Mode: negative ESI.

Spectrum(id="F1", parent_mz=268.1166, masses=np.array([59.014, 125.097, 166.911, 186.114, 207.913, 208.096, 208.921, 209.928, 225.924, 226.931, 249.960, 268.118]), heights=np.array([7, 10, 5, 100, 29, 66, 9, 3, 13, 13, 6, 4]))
Neutral losses: C2H4O2 to 208.096. Ranked ion formulas (unconfirmed): C11H17F3NO3- (44% of fragment height).

Spectrum(id="F2", parent_mz=243.0332, masses=np.array([52.949, 57.035, 59.014, 73.030, 79.957, 80.965, 85.030, 87.009, 99.045, 111.045, 121.059, 127.040, 145.062, 161.010, 162.103, 163.040, 181.086, 184.020, 185.082, 194.870, 199.134, 243.033]), heights=np.array([1, 2, 3, 1, 5, 1, 4, 2, 2, 1, 1, 3, 1, 1, 1, 4, 1, 2, 2, 1, 2, 100]), assignment=["", "C3H5O-", "C2H3O2-", "C3H5O2-", "", "HO3S-", "C4H5O2-", "C3H3O3-", "C5H7O2-", "C6H7O2-", "", "C6H7O3-", "", "", "", "C9H7O3- (CH4O2S lost)", "", "C8H8O3S-•", "", "", "", "C10H11O5S- precursor"])
Ion formula probably C10H11O5S-.
Possible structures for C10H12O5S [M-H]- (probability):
- 1-(4-methoxyphenyl)prop-2-enyl hydrogen sulfate, C=CC(OS(=O)(=O)O)c1ccc(OC)cc1 5%
- 3-(4-hydroxy-3-methoxyphenyl)prop-2-ene-1-sulfonic acid, COc1cc(C=CCS(=O)(=O)O)ccc1O 4%
- 1-(4-hydroxy-3-methoxyphenyl)prop-2-ene-1-sulfonic acid, C=CC(c1ccc(O)c(OC)c1)S(=O)(=O)O 3%
- other 88%

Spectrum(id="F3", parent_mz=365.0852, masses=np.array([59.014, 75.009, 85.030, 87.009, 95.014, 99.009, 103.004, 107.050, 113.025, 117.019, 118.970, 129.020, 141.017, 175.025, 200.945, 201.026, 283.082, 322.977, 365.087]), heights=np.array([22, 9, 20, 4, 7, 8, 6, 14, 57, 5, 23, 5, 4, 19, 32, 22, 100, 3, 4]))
No confident match or formula.

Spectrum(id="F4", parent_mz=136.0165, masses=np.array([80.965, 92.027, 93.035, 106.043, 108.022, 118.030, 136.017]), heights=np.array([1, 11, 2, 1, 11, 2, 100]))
Neutral losses: CO to 108.022, CO2 to 92.027. Ranked ion formulas (unconfirmed): C3H7NO3P- (60% of fragment height).

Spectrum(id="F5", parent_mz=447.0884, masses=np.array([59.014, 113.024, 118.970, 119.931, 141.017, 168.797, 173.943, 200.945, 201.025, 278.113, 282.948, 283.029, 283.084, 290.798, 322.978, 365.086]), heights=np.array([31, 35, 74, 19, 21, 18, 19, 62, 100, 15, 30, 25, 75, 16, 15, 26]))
No confident match or formula.

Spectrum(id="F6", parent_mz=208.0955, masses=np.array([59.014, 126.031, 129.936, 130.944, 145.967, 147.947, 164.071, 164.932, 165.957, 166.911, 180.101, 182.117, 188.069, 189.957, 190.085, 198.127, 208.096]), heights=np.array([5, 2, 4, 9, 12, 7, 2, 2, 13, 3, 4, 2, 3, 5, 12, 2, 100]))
Composition C9H15NNaO3-; not identified further. Another ion of the same compound would help confirm this.

Spectrum(id="F7", parent_mz=530.1602, masses=np.array([57.009, 57.035, 58.907, 59.014, 71.014, 75.009, 75.937, 85.030, 87.009, 95.014, 99.009, 101.015, 113.025, 186.151, 230.171, 284.083, 304.189, 352.807, 470.143, 481.955, 482.193, 530.160]), heights=np.array([1, 2, 4, 2, 6, 19, 2, 18, 2, 1, 2, 1, 16, 1, 1, 3, 1, 1, 2, 1, 3, 100]), assignment=["", "C3H5O-", "", "C2H3O2-", "C3H3O2-", "C2H3O3-", "", "C4H5O2-", "C3H3O3-", "C5H3O2-", "C4H3O3-", "", "C5H5O3-", "C10H20NO2-", "", "C18H10N3O-", "", "", "", "", "C25H28N3O7- (OS lost)", "C25H28N3O8S- precursor"])
C25H28N3O8S-; most likely C25H29N3O8S as [M-H]-. No structure assigned.

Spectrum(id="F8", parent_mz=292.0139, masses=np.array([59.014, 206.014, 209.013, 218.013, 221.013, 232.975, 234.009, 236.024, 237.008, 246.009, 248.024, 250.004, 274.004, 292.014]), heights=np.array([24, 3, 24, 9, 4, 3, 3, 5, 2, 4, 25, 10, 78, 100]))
Neutral losses: H2O to 274.004, C2H2O to 250.004, CO2 to 248.024, C2H2O3 to 218.013.

Spectrum(id="F9", parent_mz=194.0458, masses=np.array([93.035, 150.056, 194.046]), heights=np.array([24, 100, 58]), assignment=["C6H5O-", "C8H8NO2- (CO2 lost)", "C9H8NO4- precursor"])
[M-H]- of C9H9NO4; best candidate, uncertain: Salicyluric acid, O=C(O)CNC(=O)c1ccccc1O. Likely class: Carboxylic acids and derivatives.
Possible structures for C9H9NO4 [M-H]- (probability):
- Salicyluric acid, O=C(O)CNC(=O)c1ccccc1O 55%
- 4-Hydroxyhippuric acid, O=C(O)CNC(=O)c1ccc(O)cc1 5%
- other 40%

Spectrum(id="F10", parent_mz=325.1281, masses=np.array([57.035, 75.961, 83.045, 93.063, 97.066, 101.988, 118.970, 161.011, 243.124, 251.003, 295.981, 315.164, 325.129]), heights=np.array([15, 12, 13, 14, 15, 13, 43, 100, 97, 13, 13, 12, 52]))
Not annotated.

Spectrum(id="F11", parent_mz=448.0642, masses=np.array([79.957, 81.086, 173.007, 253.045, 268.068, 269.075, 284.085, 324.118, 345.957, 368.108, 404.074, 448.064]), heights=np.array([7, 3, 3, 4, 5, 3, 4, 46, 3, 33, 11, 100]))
Neutral losses: CO2 to 404.074, SO3 to 368.108. Ranked ion formulas (unconfirmed): C19H18N3O6S2- (89% of fragment height). Top candidate: [M-H]- of C19H19N3O6S2. Under C19H18N3O6S2-: fragment formulas: 404.074 C18H18N3O4S2-, 368.108 C19H18N3O3S-, 324.118 C18H18N3OS-, 269.075 C15H13N2OS-, 253.045 C14H9N2OS-.

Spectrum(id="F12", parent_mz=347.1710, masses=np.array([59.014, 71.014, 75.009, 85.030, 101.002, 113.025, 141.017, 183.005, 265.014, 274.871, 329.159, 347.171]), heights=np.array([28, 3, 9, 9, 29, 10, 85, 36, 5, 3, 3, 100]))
Ion formula probably C16H27O8-. Much of the strong signal is not assigned to this ion.

Spectrum(id="F13", parent_mz=413.1448, masses=np.array([59.014, 71.014, 72.993, 73.030, 85.030, 113.025, 131.035, 133.014, 172.992, 175.025, 193.123, 248.879, 249.009, 254.949, 255.234, 310.922, 330.855, 330.892, 331.010, 352.875, 352.933, 413.149]), heights=np.array([26, 13, 15, 11, 35, 100, 10, 23, 33, 39, 22, 12, 14, 17, 14, 47, 16, 21, 12, 14, 28, 42]), assignment=["C2H3O2-", "C3H3O2-", "C2HO3-", "C3H5O2-", "C4H5O2-", "C5H5O3-", "C5H7O4-", "C4H5O5-", "", "C6H7O6-", "C12H17O2-", "", "", "", "", "", "", "", "", "", "", "C19H25O10- precursor"])
Ion formula probably C19H25O10-.

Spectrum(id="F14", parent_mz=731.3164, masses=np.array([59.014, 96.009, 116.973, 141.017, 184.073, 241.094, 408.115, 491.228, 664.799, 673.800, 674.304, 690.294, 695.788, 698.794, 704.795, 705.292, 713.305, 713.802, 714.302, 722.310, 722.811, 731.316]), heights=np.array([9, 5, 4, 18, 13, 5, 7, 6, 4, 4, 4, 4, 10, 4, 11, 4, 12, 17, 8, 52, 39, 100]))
Neutral losses: H2O to 713.305.

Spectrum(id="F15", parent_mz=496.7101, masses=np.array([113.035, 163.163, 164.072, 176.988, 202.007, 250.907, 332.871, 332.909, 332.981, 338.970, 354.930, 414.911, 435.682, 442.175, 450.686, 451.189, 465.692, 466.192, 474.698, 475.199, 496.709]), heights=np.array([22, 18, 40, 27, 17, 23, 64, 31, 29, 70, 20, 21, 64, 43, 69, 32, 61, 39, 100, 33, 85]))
Likely inorganic or metal-containing ion.
